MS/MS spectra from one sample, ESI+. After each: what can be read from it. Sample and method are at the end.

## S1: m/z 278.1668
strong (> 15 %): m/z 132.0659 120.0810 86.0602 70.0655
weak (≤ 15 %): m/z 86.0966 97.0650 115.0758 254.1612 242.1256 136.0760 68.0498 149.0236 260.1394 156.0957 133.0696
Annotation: Small ions: 120.0810 C8H10N+, 86.0966 C5H12N+, 70.0655 C4H8N+, 68.0498 C4H6N+. Often a marker: 120.0810 (phenylalanine immonium), 70.0655 (proline immonium); isomers are possible. RT 0.8 min.

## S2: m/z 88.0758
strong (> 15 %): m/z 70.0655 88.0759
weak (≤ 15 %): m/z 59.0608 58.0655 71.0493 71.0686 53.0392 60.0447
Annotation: Ion C4H10NO+, likely [M+H]+ of C4H9NO; structure open. A better scan would help confirm this. Confidence 0.92. RT 8.3 min.
Assigned peaks: 58.0655 C3H8N+ loss of CH2O | 70.0655 C4H8N+ loss of H2O | 88.0759 C4H10NO+ (precursor)
Chance of each structure for C4H9NO [M+H]+: 4-Aminobutanal, NCCCC=O, p=12% | something else, p=88%

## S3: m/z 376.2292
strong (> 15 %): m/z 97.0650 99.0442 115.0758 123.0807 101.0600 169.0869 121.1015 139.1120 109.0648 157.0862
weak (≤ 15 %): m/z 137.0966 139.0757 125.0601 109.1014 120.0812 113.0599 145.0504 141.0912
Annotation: Small ions: 157.0862 C8H13O3+, 141.0912 C8H13O2+, 139.1120 C9H15O+, 139.0757 C8H11O2+, 137.0966 C9H13O+, 125.0601 C7H9O2+, 123.0807 C8H11O+, 121.1015 C9H13+, 120.0812 C8H10N+, 115.0758 C6H11O2+, 113.0599 C6H9O2+, 109.1014 C8H13+, 109.0648 C7H9O+, 101.0600 C5H9O2+, 99.0442 C5H7O2+, 97.0650 C6H9O+. RT 3.3 min.

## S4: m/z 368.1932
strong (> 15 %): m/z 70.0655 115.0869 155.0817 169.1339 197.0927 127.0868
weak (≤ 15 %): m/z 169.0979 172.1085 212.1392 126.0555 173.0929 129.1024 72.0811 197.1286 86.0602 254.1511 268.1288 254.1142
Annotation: Ion C16H26N5O5+, likely [M+H]+ of C16H25N5O5; structure open. Confidence 0.87. RT 0.7 min.
Assigned peaks: 70.0655 C4H8N+ | 72.0811 C4H10N+ | 86.0602 C4H8NO+ | 115.0869 C5H11N2O+ | 126.0555 C6H8NO2+ | 127.0868 C6H11N2O+ | 129.1024 C6H13N2O+ | 155.0817 C7H11N2O2+ | 169.0979 C8H13N2O2+ | 169.1339 C9H17N2O+ | 172.1085 C7H14N3O2+ | 173.0929 C7H13N2O3+ | 197.0927 C9H13N2O3+ | 197.1286 C10H17N2O2+ | 212.1392 C10H18N3O2+ | 254.1142 C11H16N3O4+ | 254.1511 C12H20N3O3+ | 268.1288 C12H18N3O4+
Chance of each structure for C16H25N5O5 [M+H]+: CC(NC(=O)C1CCCN1C=O)C(=O)NCC(=O)N1CCCC1C(N)=O (in silico), p=20% | something else, p=80%

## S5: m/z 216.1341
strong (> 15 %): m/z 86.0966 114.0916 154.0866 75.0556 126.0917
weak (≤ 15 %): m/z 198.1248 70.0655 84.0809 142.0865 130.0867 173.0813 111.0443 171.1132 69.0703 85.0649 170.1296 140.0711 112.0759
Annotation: Ion C9H18N3O3+, likely [M+H]+ of C9H17N3O3; structure open. Confidence 0.76. RT 0.9 min.
Assigned peaks: 70.0655 C4H8N+ | 75.0556 C2H7N2O+ | 84.0809 C5H10N+ | 86.0966 C5H12N+ | 111.0443 C6H7O2+ | 114.0916 C6H12NO+ | 126.0917 C7H12NO+ loss of C2H6N2O2 | 130.0867 C6H12NO2+ loss of C3H6N2O | 142.0865 C7H12NO2+ loss of C2H6N2O | 154.0866 C8H12NO2+ loss of CH6N2O | 171.1132 C8H15N2O2+ loss of CH3NO | 198.1248 C9H16N3O2+ loss of H2O
Chance of each structure for C9H17N3O3 [M+H]+: N-(2-amino-2-oxoethyl)-2-formamido-4-methylpentanamide, CC(C)CC(NC=O)C(=O)NCC(N)=O, p=7% | CCC(C)C(NC=O)C(=O)NCC(N)=O (in silico), p=6% | something else, p=87%

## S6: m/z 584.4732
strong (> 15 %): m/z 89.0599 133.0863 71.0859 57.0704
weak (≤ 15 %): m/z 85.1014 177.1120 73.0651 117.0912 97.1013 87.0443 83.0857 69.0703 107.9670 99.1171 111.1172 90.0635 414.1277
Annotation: Tentatively CCCCCCCCCCCCCCOCCOCCOCCOCCOCCOCCOCCOCCO or a related isomer (C30H62O9, [M+NH4]+). Confidence 0.61. RT 7.1 min.
Assigned peaks: 57.0704 C4H9+ | 71.0859 C5H11+ | 73.0651 C4H9O+ | 85.1014 C6H13+ | 89.0599 C4H9O2+ | 117.0912 C6H13O2+ | 133.0863 C6H13O3+ | 177.1120 C8H17O4+
Chance of each structure for C30H62O9 [M+NH4]+: CCCCCCCCCCCCCCOCCOCCOCCOCCOCCOCCOCCOCCO, p=61% | something else, p=39%

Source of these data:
Species: Homo sapiens
MS platform: Q Exactive
Material: tooth crown (enamel and dentin)
Treatment: hydrogen peroxide bleaching
Method: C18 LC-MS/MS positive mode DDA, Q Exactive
Title: phase 3 300 human teeth samples
